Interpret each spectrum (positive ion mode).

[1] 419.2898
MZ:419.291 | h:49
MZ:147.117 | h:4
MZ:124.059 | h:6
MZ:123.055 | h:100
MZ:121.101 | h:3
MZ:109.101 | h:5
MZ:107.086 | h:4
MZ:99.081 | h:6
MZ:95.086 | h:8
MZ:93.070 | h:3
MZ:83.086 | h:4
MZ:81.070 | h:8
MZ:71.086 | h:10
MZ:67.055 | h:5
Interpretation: Candidate ion formulas, none certain: C24H39N2O4+ 0.66. Assuming C24H39N2O4+: peaks explained: 123.055 C6H7N2O+, 109.101 C8H13+, 107.086 C8H11+, 99.081 C6H11O+, 95.086 C7H11+, 81.070 C6H9+, 71.086 C5H11+, 67.055 C5H7+. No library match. RT = 3.8 min

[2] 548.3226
MZ:415.321 | h:10
MZ:398.314 | h:7
MZ:397.310 | h:22
MZ:374.278 | h:12
MZ:373.275 | h:47 | ann:C24H37O3+ (loss of C3H13NO5S)
MZ:356.268 | h:21
MZ:355.264 | h:100 | ann:C24H35O2+ (loss of C3H15NO6S)
MZ:299.174 | h:9
MZ:213.164 | h:8 | ann:C16H21+
MZ:159.117 | h:8 | ann:C12H15+
MZ:145.101 | h:6 | ann:C11H13+
MZ:109.102 | h:9 | ann:C8H13+
MZ:107.086 | h:8 | ann:C8H11+
MZ:81.070 | h:9 | ann:C6H9+
Interpretation: Tentative composition C27H50NO8S+. This scan alone may not settle the call. (p = 0.54). RT = 3.7 min

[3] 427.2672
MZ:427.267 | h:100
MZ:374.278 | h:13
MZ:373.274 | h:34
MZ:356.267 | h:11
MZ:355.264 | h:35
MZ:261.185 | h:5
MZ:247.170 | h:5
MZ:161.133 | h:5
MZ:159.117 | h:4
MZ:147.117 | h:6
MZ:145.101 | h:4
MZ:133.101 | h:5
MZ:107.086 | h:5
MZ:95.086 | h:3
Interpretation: Composition C21H40NaO7+; not identified further. This ion alone may not settle the call. RT = 3.8 min

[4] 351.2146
MZ:351.215 | h:100 | ann:C18H32NaO5+ (precursor)
MZ:334.206 | h:2
MZ:333.204 | h:10 | ann:C18H30NaO4+ (loss of H2O)
MZ:315.194 | h:1
MZ:304.198 | h:1
MZ:246.155 | h:1
MZ:245.151 | h:5 | ann:C14H22NaO2+ (loss of C4H10O3)
MZ:111.042 | h:5 | ann:C4H8NaO2+
MZ:109.101 | h:1 | ann:C8H13+
MZ:95.086 | h:1 | ann:C7H11+
MZ:81.070 | h:1 | ann:C6H9+
Interpretation: Ion C18H32NaO5+, likely [M+Na]+ of C18H32O5; structure open. (p = 0.86). RT = 3.9 min

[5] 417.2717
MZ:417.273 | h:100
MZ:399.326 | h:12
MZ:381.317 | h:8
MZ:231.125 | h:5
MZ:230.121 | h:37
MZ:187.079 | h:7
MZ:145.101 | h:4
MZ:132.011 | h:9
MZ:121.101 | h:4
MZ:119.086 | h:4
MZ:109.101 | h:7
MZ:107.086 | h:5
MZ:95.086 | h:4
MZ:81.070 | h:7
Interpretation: Composition C22H38N2NaO4+; not identified further. This ion alone may not settle the call. RT = 3.9 min

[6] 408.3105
MZ:374.277 | h:10
MZ:373.274 | h:31 | ann:C24H37O3+ (loss of H2O + NH3)
MZ:356.267 | h:29
MZ:355.264 | h:100 | ann:C24H35O2+ (loss of 2 H2O + NH3)
MZ:337.253 | h:6 | ann:C24H33O+ (loss of H9NO3)
MZ:313.216 | h:4 | ann:C21H29O2+ (loss of C3H13NO2)
MZ:245.154 | h:4
MZ:241.195 | h:5
MZ:213.164 | h:9 | ann:C16H21+ (loss of C8H21NO4)
MZ:199.148 | h:4 | ann:C15H19+
MZ:159.117 | h:6 | ann:C12H15+
MZ:145.101 | h:5 | ann:C11H13+
MZ:107.086 | h:5 | ann:C8H11+
MZ:81.070 | h:4 | ann:C6H9+
Interpretation: [M+NH4]+ of C24H38O4; a weak lead is 7alpha-hydroxy-3-oxo-5beta-cholan-24-oate, CC(CCC(=O)O)C1CCC2C3C(O)CC4CC(=O)CCC4(C)C3CCC12C or something close to it. (p = 0.69). RT = 3.7 min.
Ranked candidates for C24H38O4 [M+NH4]+: Apocholic acid, CC(CCC(=O)O)C1CCC2=C3CCC4CC(O)CCC4(C)C3CC(O)C21C (0.30); 7alpha-hydroxy-3-oxo-5beta-cholan-24-oate, CC(CCC(=O)O)C1CCC2C3C(O)CC4CC(=O)CCC4(C)C3CCC12C (0.12); other (0.58)

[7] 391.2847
MZ:373.274 | h:16 | ann:C24H37O3+ (loss of H2O)
MZ:356.267 | h:32
MZ:355.264 | h:100 | ann:C24H35O2+ (loss of 2 H2O)
MZ:337.253 | h:21 | ann:C24H33O+ (loss of 3 H2O)
MZ:309.257 | h:19 | ann:C23H33+ (loss of CH6O4)
MZ:213.164 | h:12 | ann:C16H21+ (loss of C8H18O4)
MZ:161.133 | h:12 | ann:C12H17+
MZ:149.024 | h:32 | ann:C8H5O3+
MZ:147.117 | h:14 | ann:C11H15+
MZ:145.101 | h:10 | ann:C11H13+
MZ:135.117 | h:13 | ann:C10H15+
MZ:107.086 | h:14 | ann:C8H11+
MZ:95.086 | h:10 | ann:C7H11+
MZ:81.070 | h:15 | ann:C6H9+
Interpretation: Likely 12-Ketolithocholic acid, CC(CCC(=O)O)C1CCC2C3CCC4CC(O)CCC4(C)C3CC(=O)C12C or a close isomer (C24H38O4, [M+H]+). Class: Steroids and steroid derivatives. (p = 0.73). RT = 3.7 min.
Ranked candidates for C24H38O4 [M+H]+: 12-Ketolithocholic acid, CC(CCC(=O)O)C1CCC2C3CCC4CC(O)CCC4(C)C3CC(=O)C12C (0.28); 3beta-Hydroxy-11-oxo-5beta-cholan-24-oic Acid, CC(CCC(=O)O)C1CCC2C3CCC4CC(O)CCC4(C)C3C(=O)CC12C (0.12); 3alpha,7beta-Dihydroxy-5beta-chol-22-en-24-oic Acid, CC(C=CC(=O)O)C1CCC2C3C(O)CC4CC(O)CCC4(C)C3CCC12C (0.06); 7beta-Hydroxy-12-oxo-5beta-cholan-24-oic Acid, CC(CCC(=O)O)C1CCC2C3C(O)CC4CCCCC4(C)C3CC(=O)C12C (0.05); other (0.49)

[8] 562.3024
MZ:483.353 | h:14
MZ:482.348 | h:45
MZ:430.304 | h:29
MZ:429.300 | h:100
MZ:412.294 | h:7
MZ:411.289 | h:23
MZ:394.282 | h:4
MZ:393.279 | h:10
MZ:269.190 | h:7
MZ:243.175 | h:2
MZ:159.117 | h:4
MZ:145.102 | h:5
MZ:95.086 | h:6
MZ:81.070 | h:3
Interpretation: Tentative composition C27H48NO9S+. This scan alone may not settle the call. RT = 3.8 min

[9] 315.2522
MZ:280.235 | h:21
MZ:279.232 | h:100 | ann:C18H31O2+ (loss of 2 H2O)
MZ:261.221 | h:18 | ann:C18H29O+ (loss of 3 H2O)
MZ:149.133 | h:29 | ann:C11H17+ (loss of C7H18O4)
MZ:149.060 | h:37
MZ:137.133 | h:19 | ann:C10H17+ (loss of C8H18O4)
MZ:133.101 | h:23 | ann:C10H13+ (loss of C8H22O4)
MZ:123.117 | h:25 | ann:C9H15+ (loss of C9H20O4)
MZ:113.096 | h:43 | ann:C7H13O+
MZ:109.101 | h:31 | ann:C8H13+
MZ:95.086 | h:68 | ann:C7H11+
MZ:85.101 | h:38 | ann:C6H13+
MZ:81.070 | h:74 | ann:C6H9+
MZ:67.055 | h:54 | ann:C5H7+
Interpretation: Ion C18H35O4+, likely [M+H]+ of C18H34O4; structure open. (p = 0.92). RT = 4.0 min

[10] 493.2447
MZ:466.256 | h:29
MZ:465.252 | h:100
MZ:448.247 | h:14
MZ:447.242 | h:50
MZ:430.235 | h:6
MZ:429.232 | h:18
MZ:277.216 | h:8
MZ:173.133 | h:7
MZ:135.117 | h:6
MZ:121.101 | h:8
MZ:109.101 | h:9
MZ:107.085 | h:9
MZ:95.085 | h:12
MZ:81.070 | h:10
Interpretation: By mass alone: 173.133 C13H17+, 135.117 C10H15+, 109.101 C8H13+, 107.085 C8H11+, 95.085 C7H11+, 81.070 C6H9+. No formula scored well. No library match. RT = 4.0 min

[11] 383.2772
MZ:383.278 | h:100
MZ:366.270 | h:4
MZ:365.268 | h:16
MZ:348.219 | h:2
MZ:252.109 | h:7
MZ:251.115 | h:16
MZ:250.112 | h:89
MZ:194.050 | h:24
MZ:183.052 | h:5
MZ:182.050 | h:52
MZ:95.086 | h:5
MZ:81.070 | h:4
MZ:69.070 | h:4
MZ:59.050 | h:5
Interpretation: Losses from the precursor: H2O to 365.268. By mass alone: 95.086 C7H11+, 59.050 C3H7O+. No formula scored well. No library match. RT = 3.7 min

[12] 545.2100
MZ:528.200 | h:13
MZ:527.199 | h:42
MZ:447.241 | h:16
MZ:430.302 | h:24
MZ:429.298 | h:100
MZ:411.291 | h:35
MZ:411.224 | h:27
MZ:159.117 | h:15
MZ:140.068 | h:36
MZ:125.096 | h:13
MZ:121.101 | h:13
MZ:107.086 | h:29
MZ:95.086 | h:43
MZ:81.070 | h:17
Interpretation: Losses from the precursor: H2O to 527.199. By mass alone: 159.117 C12H15+, 125.096 C8H13O+, 107.086 C8H11+, 95.086 C7H11+, 81.070 C6H9+. No formula scored well. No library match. RT = 3.7 min

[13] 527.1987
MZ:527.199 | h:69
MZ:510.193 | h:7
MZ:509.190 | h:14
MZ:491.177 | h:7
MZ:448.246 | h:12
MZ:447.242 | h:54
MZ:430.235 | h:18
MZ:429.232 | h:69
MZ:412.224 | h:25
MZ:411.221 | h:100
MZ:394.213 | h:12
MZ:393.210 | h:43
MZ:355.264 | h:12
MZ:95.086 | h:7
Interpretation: Losses from the precursor: H2O to 509.190, SO3 to 447.242. By mass alone: 95.086 C7H11+. Candidate ion formulas, none certain: C23H35N4O6S2+ 0.10. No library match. RT = 3.7 min

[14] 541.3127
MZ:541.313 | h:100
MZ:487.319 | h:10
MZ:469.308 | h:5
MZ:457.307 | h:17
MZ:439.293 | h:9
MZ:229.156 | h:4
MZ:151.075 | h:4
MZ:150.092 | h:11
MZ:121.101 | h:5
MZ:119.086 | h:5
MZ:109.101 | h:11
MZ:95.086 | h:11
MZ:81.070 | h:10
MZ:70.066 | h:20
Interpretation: By mass alone: 150.092 C9H12NO+, 119.086 C9H11+, 109.101 C8H13+, 95.086 C7H11+, 81.070 C6H9+, 70.066 C4H8N+. No formula scored well. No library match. RT = 3.8 min

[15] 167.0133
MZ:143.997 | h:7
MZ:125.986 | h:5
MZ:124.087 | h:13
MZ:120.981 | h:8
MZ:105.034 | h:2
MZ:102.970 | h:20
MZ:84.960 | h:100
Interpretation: Likely inorganic or metal-containing ion. (p = 0.80). RT = 3.9 min

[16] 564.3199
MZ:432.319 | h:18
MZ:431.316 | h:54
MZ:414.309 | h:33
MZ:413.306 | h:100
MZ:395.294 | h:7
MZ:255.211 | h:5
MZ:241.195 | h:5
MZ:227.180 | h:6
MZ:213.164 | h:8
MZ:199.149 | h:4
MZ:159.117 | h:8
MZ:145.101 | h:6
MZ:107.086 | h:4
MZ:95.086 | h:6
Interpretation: Ion C27H50NO9S+, likely [M+NH4]+ of C27H46O9S; structure open. RT = 3.9 min

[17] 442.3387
MZ:425.308 | h:4
MZ:371.260 | h:4
MZ:353.249 | h:3
MZ:287.196 | h:5
MZ:233.175 | h:4 | ann:C12H25O4+
MZ:175.133 | h:16 | ann:C9H19O3+
MZ:130.087 | h:3
MZ:117.091 | h:40 | ann:C6H13O2+
MZ:95.086 | h:3
MZ:84.081 | h:3
MZ:81.070 | h:3
MZ:60.053 | h:3
MZ:59.050 | h:100 | ann:C3H7O+
MZ:57.034 | h:7 | ann:C3H5O+
Interpretation: [M+NH4]+ of C21H44O8, probably PPG (7), CC(O)COC(C)COC(C)COC(C)COC(C)COC(C)COC(C)CO. (p = 0.84). RT = 3.6 min.
Ranked candidates for C21H44O8 [M+NH4]+: PPG (7), CC(O)COC(C)COC(C)COC(C)COC(C)COC(C)COC(C)CO (0.84); CC(O)COCC(C)OCC(C)OCC(C)OCC(C)OCC(C)OCC(C)O (0.03); other (0.13)

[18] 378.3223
MZ:361.236 | h:100
MZ:359.270 | h:35
MZ:359.219 | h:38
MZ:357.221 | h:28
MZ:297.243 | h:42 | ann:C18H33O3+ (loss of C2H11NO2)
MZ:279.231 | h:81 | ann:C18H31O2+ (loss of C2H13NO3)
MZ:189.112 | h:27 | ann:C9H17O4+ (loss of C11H27NO)
MZ:109.101 | h:30 | ann:C8H13+
MZ:107.086 | h:43 | ann:C8H11+
MZ:99.081 | h:36 | ann:C6H11O+
MZ:95.086 | h:63 | ann:C7H11+
MZ:81.070 | h:59 | ann:C6H9+
MZ:72.081 | h:28
MZ:67.055 | h:39 | ann:C5H7+
Interpretation: Tentative composition C20H44NO5+. This scan alone may not settle the call. (p = 0.75). RT = 3.8 min

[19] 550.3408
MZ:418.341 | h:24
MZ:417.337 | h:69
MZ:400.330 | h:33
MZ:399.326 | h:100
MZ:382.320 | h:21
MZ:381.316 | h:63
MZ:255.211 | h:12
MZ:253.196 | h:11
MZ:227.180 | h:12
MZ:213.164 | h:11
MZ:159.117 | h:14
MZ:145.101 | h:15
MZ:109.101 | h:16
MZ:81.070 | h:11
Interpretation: Ion C27H52NO8S+, likely [M+NH4]+ of C27H48O8S; structure open. RT = 3.8 min

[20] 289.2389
MZ:253.216 | h:44 | ann:C16H29O2+ (loss of 2 H2O)
MZ:235.206 | h:51 | ann:C16H27O+ (loss of 3 H2O)
MZ:217.195 | h:67 | ann:C16H25+ (loss of H8O4)
MZ:135.117 | h:52 | ann:C10H15+ (loss of C6H18O4)
MZ:133.101 | h:31 | ann:C10H13+ (loss of C6H20O4)
MZ:121.101 | h:59
MZ:109.101 | h:37 | ann:C8H13+ (loss of C8H20O4)
MZ:97.101 | h:69 | ann:C7H13+ (loss of C9H20O4)
MZ:95.086 | h:69 | ann:C7H11+ (loss of C9H22O4)
MZ:93.070 | h:100 | ann:C7H9+ (loss of C9H24O4)
MZ:83.086 | h:84 | ann:C6H11+
MZ:81.070 | h:64 | ann:C6H9+
MZ:69.070 | h:71 | ann:C5H9+
MZ:55.055 | h:35 | ann:C4H7+
Interpretation: Ion C16H33O4+, likely [M+H]+ of C16H32O4; structure open. (p = 1.00). RT = 4.0 min.
Ranked candidates for C16H32O4 [M+H]+: 10,16-dihydroxyhexadecanoic acid, O=C(O)CCCCCCCCC(O)CCCCCCO (0.13); 9,16-dihydroxy-palmitic acid, O=C(O)CCCCCCCC(O)CCCCCCCO (0.05); 11,16-dihydroxyhexadecanoic acid, O=C(O)CCCCCCCCCC(O)CCCCCO (0.03); other (0.79)

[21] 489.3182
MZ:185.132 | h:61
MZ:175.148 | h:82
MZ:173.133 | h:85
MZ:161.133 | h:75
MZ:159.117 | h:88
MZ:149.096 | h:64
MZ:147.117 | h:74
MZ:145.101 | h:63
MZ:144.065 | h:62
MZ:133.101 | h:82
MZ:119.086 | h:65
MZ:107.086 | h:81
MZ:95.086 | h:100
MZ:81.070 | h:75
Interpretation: By mass alone: 173.133 C13H17+, 161.133 C12H17+, 159.117 C12H15+, 149.096 C10H13O+, 147.117 C11H15+, 145.101 C11H13+, 144.065 C6H10NO3+, 133.101 C10H13+, 119.086 C9H11+, 107.086 C8H11+, 95.086 C7H11+, 81.070 C6H9+. Candidate ion formulas, none certain: C24H45N2O8+ 0.20. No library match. RT = 3.8 min

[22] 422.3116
MZ:277.216 | h:100 | ann:C18H29O2+ (loss of C3H15NO5)
MZ:195.138 | h:63 | ann:C12H19O2+
MZ:189.112 | h:74 | ann:C9H17O4+
MZ:177.128 | h:33 | ann:C12H17O+
MZ:173.117 | h:83 | ann:C9H17O3+
MZ:161.133 | h:32 | ann:C12H17+
MZ:151.112 | h:34 | ann:C10H15O+
MZ:125.096 | h:55 | ann:C8H13O+
MZ:123.117 | h:49 | ann:C9H15+
MZ:99.081 | h:44 | ann:C6H11O+
MZ:97.101 | h:38 | ann:C7H13+
MZ:81.070 | h:80 | ann:C6H9+
MZ:71.086 | h:35 | ann:C5H11+
MZ:67.055 | h:50 | ann:C5H7+
Interpretation: Probably MG 18:1;O3, C21H40O7, as [M+NH4]+. (p = 0.84). RT = 3.7 min

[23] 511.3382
MZ:511.344 | h:23 | ann:C27H47N2O7+ (precursor)
MZ:493.328 | h:12 | ann:C27H45N2O6+ (loss of H2O)
MZ:458.310 | h:33
MZ:457.307 | h:100 | ann:C27H41N2O4+ (loss of 3 H2O)
MZ:440.299 | h:21
MZ:439.296 | h:61 | ann:C27H39N2O3+ (loss of H8O4)
MZ:344.259 | h:13 | ann:C22H34NO2+ (loss of C5H13NO5)
MZ:151.076 | h:11 | ann:C9H11O2+
MZ:150.092 | h:74 | ann:C9H12NO+
MZ:147.081 | h:7 | ann:C10H11O+
MZ:81.070 | h:15 | ann:C6H9+
MZ:72.081 | h:12 | ann:C4H10N+
MZ:70.066 | h:13 | ann:C4H8N+
MZ:67.055 | h:13 | ann:C5H7+
Interpretation: Ion C27H47N2O7+, likely [M+H]+ of C27H46N2O7; structure open. This scan alone may not settle the call. (p = 0.73). RT = 3.9 min

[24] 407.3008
MZ:373.274 | h:34
MZ:355.264 | h:37
MZ:297.242 | h:14 | ann:C18H33O3+ (loss of C3H10O4)
MZ:280.235 | h:22
MZ:279.232 | h:100 | ann:C18H31O2+ (loss of C3H12O5)
MZ:261.221 | h:15 | ann:C18H29O+ (loss of C3H14O6)
MZ:147.117 | h:21 | ann:C11H15+
MZ:123.117 | h:13 | ann:C9H15+
MZ:109.101 | h:21 | ann:C8H13+
MZ:99.081 | h:21 | ann:C6H11O+
MZ:95.086 | h:41 | ann:C7H11+
MZ:81.070 | h:41 | ann:C6H9+
MZ:71.086 | h:19 | ann:C5H11+
MZ:67.055 | h:23 | ann:C5H7+
Interpretation: Ion C21H43O7+, likely [M+H]+ of C21H42O7; structure open. (p = 0.75). RT = 3.8 min

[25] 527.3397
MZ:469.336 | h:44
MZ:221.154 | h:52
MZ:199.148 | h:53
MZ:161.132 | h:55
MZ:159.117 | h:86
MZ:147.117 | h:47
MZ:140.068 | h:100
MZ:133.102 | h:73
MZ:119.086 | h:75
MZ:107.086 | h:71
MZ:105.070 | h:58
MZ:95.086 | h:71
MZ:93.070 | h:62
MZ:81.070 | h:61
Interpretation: By mass alone: 161.132 C12H17+, 159.117 C12H15+, 147.117 C11H15+, 133.102 C10H13+, 119.086 C9H11+, 107.086 C8H11+, 105.070 C8H9+, 95.086 C7H11+, 93.070 C7H9+, 81.070 C6H9+. No formula scored well. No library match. RT = 3.9 min

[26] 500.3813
MZ:447.349 | h:4
MZ:233.175 | h:4
MZ:175.133 | h:13 | ann:C9H19O3+
MZ:118.095 | h:2
MZ:117.091 | h:37 | ann:C6H13O2+
MZ:115.075 | h:3
MZ:99.080 | h:3
MZ:95.086 | h:2
MZ:60.053 | h:3
MZ:59.050 | h:100 | ann:C3H7O+
MZ:57.034 | h:7 | ann:C3H5O+
Interpretation: [M+NH4]+ of C24H50O9, probably PPG (8), CC(O)COC(C)COC(C)COC(C)COC(C)COC(C)COC(C)COC(C)CO. Class: Organooxygen compounds. (p = 0.71). RT = 4.0 min.
Ranked candidates for C24H50O9 [M+NH4]+: PPG (8), CC(O)COC(C)COC(C)COC(C)COC(C)COC(C)COC(C)COC(C)CO (0.71); CC(O)COC(C)COC(C)COC(C)COCC(C)OCC(C)OCC(C)OCC(C)O (0.06); other (0.23)

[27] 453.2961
MZ:453.296 | h:100 | ann:C24H41N2O6+ (precursor)
MZ:413.267 | h:55 | ann:C21H37N2O6+ (loss of C3H4)
MZ:407.292 | h:6 | ann:C23H39N2O4+ (loss of CH2O2)
MZ:279.232 | h:11 | ann:C18H31O2+ (loss of C6H10N2O4)
MZ:175.119 | h:13
MZ:157.061 | h:83 | ann:C6H9N2O3+
MZ:133.101 | h:5 | ann:C10H13+
MZ:119.086 | h:5 | ann:C9H11+
MZ:111.055 | h:59 | ann:C5H7N2O+
MZ:109.101 | h:6 | ann:C8H13+
MZ:107.086 | h:6 | ann:C8H11+
MZ:95.086 | h:12 | ann:C7H11+
MZ:81.070 | h:14 | ann:C6H9+
MZ:67.055 | h:7 | ann:C5H7+
Interpretation: Composition C24H41N2O6+; not identified further. This scan alone may not settle the call. (p = 0.90). RT = 3.8 min

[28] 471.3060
MZ:471.308 | h:100 | ann:C27H44NaO5+ (precursor)
MZ:175.149 | h:13 | ann:C13H19+
MZ:173.132 | h:15 | ann:C13H17+
MZ:161.133 | h:15 | ann:C12H17+
MZ:159.117 | h:17 | ann:C12H15+
MZ:145.101 | h:21 | ann:C11H13+
MZ:140.068 | h:68
MZ:133.101 | h:14 | ann:C10H13+
MZ:121.101 | h:15
MZ:119.086 | h:15 | ann:C9H11+
MZ:109.101 | h:17 | ann:C8H13+
MZ:107.085 | h:16 | ann:C8H11+
MZ:95.086 | h:24 | ann:C7H11+
MZ:81.070 | h:17 | ann:C6H9+
Interpretation: Tentative composition C27H44NaO5+. The call may need more than this one scan. (p = 0.52). RT = 3.8 min

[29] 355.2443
MZ:355.244 | h:100 | ann:C18H36NaO5+ (precursor)
MZ:337.253 | h:7
MZ:319.242 | h:6
MZ:245.154 | h:7
MZ:213.164 | h:9 | ann:C16H21+ (loss of C2H15NaO5)
MZ:209.133 | h:7
MZ:199.148 | h:6 | ann:C15H19+ (loss of C3H17NaO5)
MZ:159.117 | h:10 | ann:C12H15+ (loss of C6H21NaO5)
MZ:147.117 | h:6 | ann:C11H15+
MZ:145.101 | h:10 | ann:C11H13+
MZ:107.086 | h:8 | ann:C8H11+
MZ:105.070 | h:7 | ann:C8H9+
MZ:95.086 | h:7 | ann:C7H11+
MZ:81.070 | h:7 | ann:C6H9+
Interpretation: Tentative composition C18H36NaO5+. This ion alone may not settle the call. (p = 0.67). RT = 3.8 min

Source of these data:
Organism: Mus musculus
Acquired on: Q Exactive
Run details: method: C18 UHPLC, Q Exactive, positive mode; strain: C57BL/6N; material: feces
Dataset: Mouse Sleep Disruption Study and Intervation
